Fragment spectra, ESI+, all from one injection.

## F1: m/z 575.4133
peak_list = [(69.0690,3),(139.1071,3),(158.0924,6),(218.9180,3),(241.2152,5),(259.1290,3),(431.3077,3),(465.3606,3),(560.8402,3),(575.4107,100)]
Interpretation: Ion formula C29H60NaO9+; adduct and structure open. This ion alone may not settle the call. Retention 21.1 min.

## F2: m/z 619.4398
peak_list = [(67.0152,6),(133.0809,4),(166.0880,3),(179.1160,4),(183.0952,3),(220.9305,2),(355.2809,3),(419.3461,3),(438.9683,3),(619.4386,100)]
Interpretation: Ion formula probably C31H64NaO10+. This ion alone may not settle the call. Retention 21.1 min.

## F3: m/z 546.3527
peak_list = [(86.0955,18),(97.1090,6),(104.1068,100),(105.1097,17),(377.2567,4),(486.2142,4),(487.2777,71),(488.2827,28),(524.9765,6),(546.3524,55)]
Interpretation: A weak lead: LPC 18:0, C26H54NO7P, [M+Na]+. Retention 21.2 min.
Peak formulas, by exact mass: m/z 86.0955 C5H12N+; m/z 104.1068 C5H14NO+; m/z 487.2777 C23H45NaO7P+ (loss of C3H9N); m/z 546.3524 C26H54NNaO7P+ precursor

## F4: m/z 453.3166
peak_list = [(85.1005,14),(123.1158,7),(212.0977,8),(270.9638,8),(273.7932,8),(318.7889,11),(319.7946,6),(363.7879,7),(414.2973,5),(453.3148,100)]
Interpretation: Not annotated. Retention 21.2 min.

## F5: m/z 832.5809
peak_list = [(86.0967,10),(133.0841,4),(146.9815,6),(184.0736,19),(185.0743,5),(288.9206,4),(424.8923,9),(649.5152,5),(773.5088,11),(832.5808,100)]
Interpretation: Ion formula probably C46H84NNaO8P+. Likely class: Glycerophospholipids. Retention 21.3 min.
Peak formulas, by exact mass: m/z 86.0967 C5H12N+; m/z 146.9815 C2H5NaO4P+; m/z 773.5088 C43H75NaO8P+ (loss of C3H9N); m/z 832.5808 C46H84NNaO8P+ precursor

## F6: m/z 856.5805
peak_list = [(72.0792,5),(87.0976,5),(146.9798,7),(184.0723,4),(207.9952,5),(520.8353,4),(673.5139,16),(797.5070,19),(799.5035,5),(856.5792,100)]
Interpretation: Probably PC 40:6, C48H84NO8P, as [M+Na]+. Retention 21.3 min.
Peak formulas, by exact mass: m/z 797.5070 C45H75NaO8P+ (loss of C3H9N); m/z 856.5792 C48H84NNaO8P+ precursor

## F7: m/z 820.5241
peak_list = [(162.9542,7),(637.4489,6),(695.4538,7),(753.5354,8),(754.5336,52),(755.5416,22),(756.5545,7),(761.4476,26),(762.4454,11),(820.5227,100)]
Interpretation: Precursor loses C3H9N to 761.4476. Retention 21.3 min.

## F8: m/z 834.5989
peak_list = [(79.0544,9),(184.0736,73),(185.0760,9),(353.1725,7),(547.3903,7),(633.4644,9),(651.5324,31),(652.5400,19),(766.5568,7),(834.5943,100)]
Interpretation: Probably PC 40:6, C48H84NO8P, as [M+H]+. Retention 21.4 min.
Peak formulas, by exact mass: m/z 79.0544 C6H7+; m/z 184.0736 C5H15NO4P+; m/z 547.3903 C33H56O4P+; m/z 633.4644 C38H66O5P+; m/z 652.5400 C39H75NO4P+; m/z 834.5943 C48H85NO8P+ precursor

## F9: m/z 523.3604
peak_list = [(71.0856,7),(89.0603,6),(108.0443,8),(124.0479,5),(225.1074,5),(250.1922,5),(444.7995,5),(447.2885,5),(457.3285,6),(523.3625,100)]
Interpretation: Ion formula probably C30H51O7+. A better scan would help confirm this. Retention 21.5 min.

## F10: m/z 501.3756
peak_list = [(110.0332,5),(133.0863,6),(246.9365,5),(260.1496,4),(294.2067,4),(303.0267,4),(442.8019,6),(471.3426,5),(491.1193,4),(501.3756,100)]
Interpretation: No annotation. Retention 21.5 min.

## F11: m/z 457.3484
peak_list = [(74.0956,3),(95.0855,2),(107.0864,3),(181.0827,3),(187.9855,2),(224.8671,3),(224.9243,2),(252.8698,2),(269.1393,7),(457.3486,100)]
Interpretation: Unassigned. Retention 21.6 min.

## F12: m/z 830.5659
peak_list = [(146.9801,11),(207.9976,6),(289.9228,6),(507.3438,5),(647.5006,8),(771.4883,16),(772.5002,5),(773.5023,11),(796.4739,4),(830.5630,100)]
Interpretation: Probably PC O-38:6;O, C46H82NO8P, as [M+Na]+. Retention 21.6 min.

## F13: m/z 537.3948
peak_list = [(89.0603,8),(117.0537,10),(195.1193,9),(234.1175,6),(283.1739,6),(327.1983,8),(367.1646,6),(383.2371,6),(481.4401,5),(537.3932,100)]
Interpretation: No annotation. Retention 21.7 min.

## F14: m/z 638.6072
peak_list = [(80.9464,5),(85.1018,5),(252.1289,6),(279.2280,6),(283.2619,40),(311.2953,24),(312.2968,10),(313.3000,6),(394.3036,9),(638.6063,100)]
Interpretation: Ion formula probably C40H80NO4+. Retention 21.8 min.
Peak formulas, by exact mass: m/z 85.1018 C6H13+; m/z 283.2619 C18H35O2+; m/z 311.2953 C20H39O2+; m/z 638.6063 C40H80NO4+ precursor

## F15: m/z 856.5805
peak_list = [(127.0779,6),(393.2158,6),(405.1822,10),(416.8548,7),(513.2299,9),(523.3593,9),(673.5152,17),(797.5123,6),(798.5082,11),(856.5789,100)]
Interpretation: Ion formula probably C48H84NNaO8P+. Retention 21.9 min.

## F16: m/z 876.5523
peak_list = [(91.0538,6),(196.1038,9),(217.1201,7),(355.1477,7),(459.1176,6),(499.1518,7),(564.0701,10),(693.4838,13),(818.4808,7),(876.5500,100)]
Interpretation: Probably PC 42:10, C50H80NO8P, as [M+Na]+. A better scan would help confirm this. Retention 21.9 min.
Peak formulas, by exact mass: m/z 91.0538 C7H7+; m/z 217.1201 C12H18NaO2+; m/z 499.1518 C26H28O8P+; m/z 818.4808 C47H72NaO8P+•; m/z 876.5500 C50H80NNaO8P+ precursor

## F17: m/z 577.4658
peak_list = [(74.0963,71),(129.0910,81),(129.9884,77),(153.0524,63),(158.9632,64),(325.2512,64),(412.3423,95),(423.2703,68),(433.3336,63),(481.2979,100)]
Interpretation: Unknown. Retention 22.1 min.

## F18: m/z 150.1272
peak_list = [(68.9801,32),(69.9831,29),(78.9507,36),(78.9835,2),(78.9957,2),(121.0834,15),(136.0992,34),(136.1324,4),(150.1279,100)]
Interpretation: Ion formula probably C10H16N+. Some main peaks are unassigned, so the spectrum may be mixed. Retention 22.1 min.

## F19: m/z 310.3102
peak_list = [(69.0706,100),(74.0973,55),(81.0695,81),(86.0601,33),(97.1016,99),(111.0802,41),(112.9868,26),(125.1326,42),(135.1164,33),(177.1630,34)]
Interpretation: Probably FA 20:1 amide, C20H39NO, as [M+H]+. Retention 22.2 min.
Peak formulas, by exact mass: m/z 69.0706 C5H9+; m/z 81.0695 C6H9+; m/z 86.0601 C4H8NO+; m/z 97.1016 C7H13+; m/z 111.0802 C7H11O+; m/z 125.1326 C9H17+; m/z 135.1164 C10H15+

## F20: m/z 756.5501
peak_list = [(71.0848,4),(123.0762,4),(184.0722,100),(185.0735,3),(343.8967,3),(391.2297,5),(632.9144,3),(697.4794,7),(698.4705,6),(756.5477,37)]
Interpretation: Probably PC 34:3, C42H78NO8P, as [M+H]+. Retention 22.3 min.
Peak formulas, by exact mass: m/z 71.0848 C5H11+; m/z 184.0722 C5H15NO4P+; m/z 697.4794 C39H70O8P+ (loss of C3H9N); m/z 756.5477 C42H79NO8P+ precursor

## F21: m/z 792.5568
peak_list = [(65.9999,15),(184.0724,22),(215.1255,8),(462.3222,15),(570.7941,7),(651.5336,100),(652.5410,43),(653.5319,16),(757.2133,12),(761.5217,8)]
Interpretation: Ion formula probably C45H79NO8P+. Likely class: Glycerophospholipids. Retention 22.4 min.
Peak formulas, by exact mass: m/z 184.0724 C5H15NO4P+; m/z 462.3222 C27H44NO5+; m/z 651.5336 C43H71O4+; m/z 652.5410 C39H75NO4P+

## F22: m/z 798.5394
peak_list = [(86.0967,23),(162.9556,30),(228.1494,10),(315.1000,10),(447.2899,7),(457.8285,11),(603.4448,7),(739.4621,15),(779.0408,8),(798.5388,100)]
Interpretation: Probably PC 34:1, C42H82NO8P, as [M+K]+. Retention 22.5 min.

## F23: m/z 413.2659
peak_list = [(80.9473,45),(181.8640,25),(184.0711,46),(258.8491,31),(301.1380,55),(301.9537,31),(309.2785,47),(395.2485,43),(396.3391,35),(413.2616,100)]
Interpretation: Unknown. Retention 22.5 min.

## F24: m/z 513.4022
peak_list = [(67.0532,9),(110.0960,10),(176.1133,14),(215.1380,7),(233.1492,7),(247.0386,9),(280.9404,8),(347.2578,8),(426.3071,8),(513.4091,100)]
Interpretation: No confident match or formula. Retention 22.5 min.

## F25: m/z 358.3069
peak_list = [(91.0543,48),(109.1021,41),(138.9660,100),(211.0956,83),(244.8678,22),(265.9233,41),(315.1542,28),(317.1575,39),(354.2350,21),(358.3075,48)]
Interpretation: Ion formula probably C22H41NNaO+. This ion alone may not settle the call. Some main peaks are unassigned, so the spectrum may be mixed. Retention 22.5 min.

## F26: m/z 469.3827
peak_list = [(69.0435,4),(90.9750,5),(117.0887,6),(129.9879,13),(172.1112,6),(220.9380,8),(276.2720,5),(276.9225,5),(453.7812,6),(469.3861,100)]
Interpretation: Unknown. Retention 22.5 min.

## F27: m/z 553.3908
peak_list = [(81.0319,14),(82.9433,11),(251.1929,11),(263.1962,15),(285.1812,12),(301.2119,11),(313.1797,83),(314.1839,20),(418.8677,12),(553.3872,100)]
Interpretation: Unknown. Retention 22.5 min.

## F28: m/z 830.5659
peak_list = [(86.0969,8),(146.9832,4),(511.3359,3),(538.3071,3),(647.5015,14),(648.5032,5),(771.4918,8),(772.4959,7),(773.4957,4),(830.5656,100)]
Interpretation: Probably PC 38:5, C46H82NO8P, as [M+Na]+. Retention 22.6 min.
Peak formulas, by exact mass: m/z 86.0969 C5H12N+; m/z 146.9832 C4H4O4P+; m/z 538.3071 C29H47O7P+•; m/z 771.4918 C43H73NaO8P+ (loss of C3H9N); m/z 772.4959 C43H74NaO8P+•; m/z 773.4957 C42H73NNaO8P+•; m/z 830.5656 C46H82NNaO8P+ precursor

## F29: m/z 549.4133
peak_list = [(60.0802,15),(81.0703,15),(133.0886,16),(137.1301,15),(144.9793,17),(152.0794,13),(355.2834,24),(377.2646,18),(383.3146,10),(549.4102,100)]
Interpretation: No confident match or formula. Retention 22.7 min.

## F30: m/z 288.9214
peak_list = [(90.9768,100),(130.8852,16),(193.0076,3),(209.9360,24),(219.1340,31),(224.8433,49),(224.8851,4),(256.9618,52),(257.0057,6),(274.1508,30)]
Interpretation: Reads as inorganic or metal-containing ion. Retention 22.8 min.

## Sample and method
Organism or sample type: Homo sapiens
MS platform: 6540 Q-TOF LC/MS
Run details: time: 16 h; treatment: IL-12/IL-18 cytokines; material: MAIT cells (CD161+ TCR Va7.2+), intracellular extract
Study: Metabolomics Workbench ST001653 - GNPS Mucosal-Associated-Invariant-T (MAIT) cells stimulated with IL-12/IL-12, anti-CD3/CD28 or both for 16 hours
